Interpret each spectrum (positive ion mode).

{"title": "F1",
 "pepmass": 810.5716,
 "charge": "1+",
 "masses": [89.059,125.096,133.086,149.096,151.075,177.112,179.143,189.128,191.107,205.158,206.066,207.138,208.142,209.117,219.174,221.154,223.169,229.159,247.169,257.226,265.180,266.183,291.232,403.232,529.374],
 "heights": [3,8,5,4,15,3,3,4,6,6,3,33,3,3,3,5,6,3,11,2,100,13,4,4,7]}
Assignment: Small ions: 125.096 C8H13O+. Formula: undetermined. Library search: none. Elutes at 10.4 min.

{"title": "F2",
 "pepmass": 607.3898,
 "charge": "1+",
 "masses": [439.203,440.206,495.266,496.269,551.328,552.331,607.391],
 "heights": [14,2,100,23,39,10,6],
 "label": ["C26H32O4P+ (C12H24 lost)","","C30H40O4P+ (C8H16 lost)","","C34H48O4P+ (C4H8 lost)","","precursor"]}
Assignment: Likely formula C38H55O4P ([M+H]+, ion C38H56O4P+). Elutes at 10.4 min.
Structure candidates for C38H55O4P [M+H]+, most likely first: CC(C)(C)c1ccc(OP(=O)(Oc2ccc(C(C)(C)C)cc2C(C)(C)C)Oc2ccc(C(C)(C)C)cc2C(C)(C)C)cc1 (in silico): 0.17 | (2-tert-butylphenyl) bis(2,4-ditert-butylphenyl) phosphate, CC(C)(C)c1ccc(OP(=O)(Oc2ccccc2C(C)(C)C)Oc2ccc(C(C)(C)C)cc2C(C)(C)C)c(C(C)(C)C)c1: 0.03 | other: 0.80

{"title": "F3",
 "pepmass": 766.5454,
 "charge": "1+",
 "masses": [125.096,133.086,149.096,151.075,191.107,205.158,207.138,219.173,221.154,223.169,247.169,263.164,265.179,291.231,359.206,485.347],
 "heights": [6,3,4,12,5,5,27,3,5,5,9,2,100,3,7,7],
 "label": ["C8H13O+","","","C9H11O2+","C12H15O2+","C14H21O+","C13H19O2+","","C14H21O2+","C14H23O2+","C16H23O2+","","C16H25O3+","","C18H31O7+","C27H49O7+"]}
Assignment: Ion formula probably C43H76NO10+. Elutes at 10.5 min.
Structure candidates for C43H72O10 [M+NH4]+, most likely first: CCC(C(=O)O)C1OC(C(C)C(O)C(C)C(=O)C(CC)C2OC3(C=CCC4(CCC(C)(C5CCC(O)(CC)C(C)O5)O4)O3)C(C)CC2C)C(C)CC1C: 0.20 | CCC(C(C)=O)C1CCC(C)C(C(C)C(O)C(C)C(=O)C(CC)C2OC3(C=CC(O)C4(CCC(C)(C5CCC(O)(CC)C(C)O5)O4)O3)C(C)CC2C)O1: 0.17 | CCC(C(C)=O)C1CCC(C)C(C(C)C(O)C(C)C(=O)C(CC)C2OC3(CCC(=O)C4(CCC(C)(C5CCC(O)(CC)C(C)O5)O4)O3)C(C)CC2C)O1: 0.07 | CCC(C(=O)C(C)CC(C)C1OC(C)(C(CC)C(=O)O)CCC1C)C1OC2(C=CC(O)C3(CCC(C)(C4CCC(O)(CC)C(C)O4)O3)O2)C(C)CC1C: 0.05 | other: 0.51

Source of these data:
Source: Ostreopsis
Acquired on: LTQ Orbitrap Elite
Sample metadata: material: culture supernatant; method: HCD 25 fragmentation; extract: PPL solid phase extraction at pH 2
Project: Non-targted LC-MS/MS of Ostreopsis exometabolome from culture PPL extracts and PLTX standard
